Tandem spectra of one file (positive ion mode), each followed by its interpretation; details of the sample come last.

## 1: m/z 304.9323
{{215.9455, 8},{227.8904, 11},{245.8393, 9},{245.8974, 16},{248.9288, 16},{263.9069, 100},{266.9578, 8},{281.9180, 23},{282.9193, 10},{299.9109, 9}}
Reads as inorganic or metal-containing ion. This scan alone may not settle the call. RT = 130 s

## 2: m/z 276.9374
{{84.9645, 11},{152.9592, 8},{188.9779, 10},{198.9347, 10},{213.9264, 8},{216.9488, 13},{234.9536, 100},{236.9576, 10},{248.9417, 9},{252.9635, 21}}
Reads as inorganic or metal-containing ion. RT = 130 s

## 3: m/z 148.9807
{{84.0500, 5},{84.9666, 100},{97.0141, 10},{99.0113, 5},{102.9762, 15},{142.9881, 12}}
Reads as inorganic or metal-containing ion. This scan alone may not settle the call. RT = 130 s

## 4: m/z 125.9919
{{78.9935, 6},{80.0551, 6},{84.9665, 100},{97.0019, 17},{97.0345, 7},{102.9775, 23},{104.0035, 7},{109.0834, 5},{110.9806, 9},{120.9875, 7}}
Reads as inorganic or metal-containing ion. RT = 136 s

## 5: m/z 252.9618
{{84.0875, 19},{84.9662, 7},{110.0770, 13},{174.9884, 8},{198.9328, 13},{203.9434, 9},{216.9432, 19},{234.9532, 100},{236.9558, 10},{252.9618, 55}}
Reads as inorganic or metal-containing ion. This scan alone may not settle the call. RT = 137 s

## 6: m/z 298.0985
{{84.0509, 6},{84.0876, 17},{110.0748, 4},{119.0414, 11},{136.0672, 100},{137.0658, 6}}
Best ion formula, uncertain: C11H16N5O3S+. This scan alone may not settle the call. RT = 138 s.
Ranked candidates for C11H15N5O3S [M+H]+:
5'-methylthioadenosine, CSCC1OC(n2cnc3c(N)ncnc32)C(O)C1O: 14%
something else: 86%

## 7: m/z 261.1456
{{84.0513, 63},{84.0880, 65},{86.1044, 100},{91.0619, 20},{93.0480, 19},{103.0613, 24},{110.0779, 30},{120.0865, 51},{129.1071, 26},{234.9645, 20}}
Best ion formula, uncertain: C11H21N2O5+. This spectrum alone may not be enough to confirm it. Some main peaks are unassigned, so the spectrum may be mixed. RT = 140 s

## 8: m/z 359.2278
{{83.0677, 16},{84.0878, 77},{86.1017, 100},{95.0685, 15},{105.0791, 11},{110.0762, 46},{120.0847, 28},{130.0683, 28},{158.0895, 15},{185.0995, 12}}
Best ion formula, uncertain: C16H31N4O5+. This spectrum alone may not be enough to confirm it. Some main peaks are unassigned, so the spectrum may be mixed. RT = 147 s

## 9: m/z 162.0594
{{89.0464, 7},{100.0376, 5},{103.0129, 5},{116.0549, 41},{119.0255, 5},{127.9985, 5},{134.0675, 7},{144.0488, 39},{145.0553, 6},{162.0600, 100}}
Ion formula C6H12NO2S+; adduct and structure open. This scan alone may not settle the call. RT = 147 s

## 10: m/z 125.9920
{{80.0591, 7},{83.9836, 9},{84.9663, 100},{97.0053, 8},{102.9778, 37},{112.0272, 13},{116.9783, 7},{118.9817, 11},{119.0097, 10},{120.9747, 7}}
Reads as inorganic or metal-containing ion. This scan alone may not settle the call. RT = 174 s

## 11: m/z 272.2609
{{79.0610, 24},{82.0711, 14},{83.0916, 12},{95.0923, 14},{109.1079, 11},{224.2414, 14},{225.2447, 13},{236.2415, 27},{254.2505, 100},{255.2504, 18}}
Losses from the precursor: H2O to 254.2505, 2 H2O to 236.2415. RT = 182 s

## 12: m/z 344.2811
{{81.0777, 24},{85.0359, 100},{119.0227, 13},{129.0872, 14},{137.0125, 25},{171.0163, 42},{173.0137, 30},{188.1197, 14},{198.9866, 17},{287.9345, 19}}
Best ion formula, uncertain: C19H38NO4+. This scan alone may not settle the call. Some main peaks are unassigned, so the spectrum may be mixed. RT = 185 s

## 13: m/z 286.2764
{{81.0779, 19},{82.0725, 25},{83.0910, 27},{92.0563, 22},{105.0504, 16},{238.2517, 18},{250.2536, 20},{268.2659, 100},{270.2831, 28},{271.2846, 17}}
Best ion formula, uncertain: C17H36NO2+. This scan alone may not settle the call. Some main peaks are unassigned, so the spectrum may be mixed. RT = 190 s

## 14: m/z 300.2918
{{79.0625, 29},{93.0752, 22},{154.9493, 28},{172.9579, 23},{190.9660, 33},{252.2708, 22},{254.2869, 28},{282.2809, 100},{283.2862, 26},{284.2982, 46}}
Best ion formula, uncertain: C18H38NO2+. Some main peaks are unassigned, so the spectrum may be mixed. RT = 196 s

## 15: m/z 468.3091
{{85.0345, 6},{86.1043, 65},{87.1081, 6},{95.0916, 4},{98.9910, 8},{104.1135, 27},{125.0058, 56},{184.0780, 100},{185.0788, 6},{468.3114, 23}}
Ion formula C22H47NO7P+; adduct and structure open. Some main peaks are unassigned, so the spectrum may be mixed. RT = 197 s

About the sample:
Organism: Mus musculus
Acquired on: impact
Study design: Mouse ears were infected intradermally with Leishmania major or left uninfected, and tissue from the lesion center and the surrounding edge was collected 8 weeks later. The study asks how infection changes host tissue metabolite profiles, mainly glycerophosphocholines.
Sample: time: 8 weeks post-infection; extract: aqueous (50% methanol); treatment: Leishmania major infection; material: ear tissue, lesion-adjacent edge or matched edge
Project: Leishmania major ear infection Apr 2017
